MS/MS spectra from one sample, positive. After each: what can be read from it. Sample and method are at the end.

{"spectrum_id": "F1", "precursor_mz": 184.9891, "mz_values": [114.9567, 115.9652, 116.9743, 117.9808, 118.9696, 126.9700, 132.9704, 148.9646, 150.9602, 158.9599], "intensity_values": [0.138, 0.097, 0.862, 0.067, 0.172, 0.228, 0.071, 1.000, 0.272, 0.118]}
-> Likely inorganic or metal-containing ion. Confidence 0.80. Retention time: 655 s.

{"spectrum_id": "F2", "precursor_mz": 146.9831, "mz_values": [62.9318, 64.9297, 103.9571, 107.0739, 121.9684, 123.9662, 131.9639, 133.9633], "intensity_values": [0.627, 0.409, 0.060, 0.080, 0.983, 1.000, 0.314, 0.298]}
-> Likely inorganic or metal-containing ion. Confidence 0.80. Retention time: 727 s.

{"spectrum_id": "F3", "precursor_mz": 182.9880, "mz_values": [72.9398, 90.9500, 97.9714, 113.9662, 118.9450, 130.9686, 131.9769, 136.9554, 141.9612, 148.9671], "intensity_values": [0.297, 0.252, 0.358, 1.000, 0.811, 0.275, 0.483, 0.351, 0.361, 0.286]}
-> Likely inorganic or metal-containing ion. Confidence 0.80. Retention time: 743 s.

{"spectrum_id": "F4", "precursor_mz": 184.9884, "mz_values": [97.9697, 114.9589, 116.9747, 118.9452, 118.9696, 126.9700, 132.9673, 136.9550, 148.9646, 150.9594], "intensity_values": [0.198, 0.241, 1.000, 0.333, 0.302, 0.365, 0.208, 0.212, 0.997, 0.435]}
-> Likely inorganic or metal-containing ion. Confidence 0.80. Retention time: 734 s.

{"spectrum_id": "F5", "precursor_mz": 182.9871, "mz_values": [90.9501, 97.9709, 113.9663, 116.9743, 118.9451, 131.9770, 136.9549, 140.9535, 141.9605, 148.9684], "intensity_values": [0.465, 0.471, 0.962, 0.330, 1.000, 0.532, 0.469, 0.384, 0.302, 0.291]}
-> Likely inorganic or metal-containing ion. Confidence 0.80. Retention time: 751 s.

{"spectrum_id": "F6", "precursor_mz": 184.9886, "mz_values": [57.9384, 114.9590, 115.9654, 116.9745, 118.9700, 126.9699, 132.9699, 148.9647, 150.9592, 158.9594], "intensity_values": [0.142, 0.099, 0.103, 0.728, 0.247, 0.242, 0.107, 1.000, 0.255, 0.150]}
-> Likely inorganic or metal-containing ion. Confidence 0.80. Retention time: 719 s.

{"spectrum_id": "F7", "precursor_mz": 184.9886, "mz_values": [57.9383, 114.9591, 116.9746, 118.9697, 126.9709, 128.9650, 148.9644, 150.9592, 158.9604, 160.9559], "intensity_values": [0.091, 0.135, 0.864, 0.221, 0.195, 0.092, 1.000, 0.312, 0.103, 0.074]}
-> Likely inorganic or metal-containing ion. Confidence 0.80. Retention time: 688 s.

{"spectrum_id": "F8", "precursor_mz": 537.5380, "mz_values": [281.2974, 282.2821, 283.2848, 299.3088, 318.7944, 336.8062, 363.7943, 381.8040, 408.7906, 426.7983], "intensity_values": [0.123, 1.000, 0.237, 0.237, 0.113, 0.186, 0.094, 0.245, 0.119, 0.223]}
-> Ion formula C34H69N2O2+; adduct and structure open. Some main peaks are unassigned, so the spectrum may be mixed. Retention time: 681 s.

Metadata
Acquired on: impact
Preparation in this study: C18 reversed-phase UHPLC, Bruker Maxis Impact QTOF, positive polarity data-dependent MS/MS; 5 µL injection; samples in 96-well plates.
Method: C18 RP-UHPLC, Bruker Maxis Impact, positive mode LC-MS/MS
Run type: pooled QC
Repository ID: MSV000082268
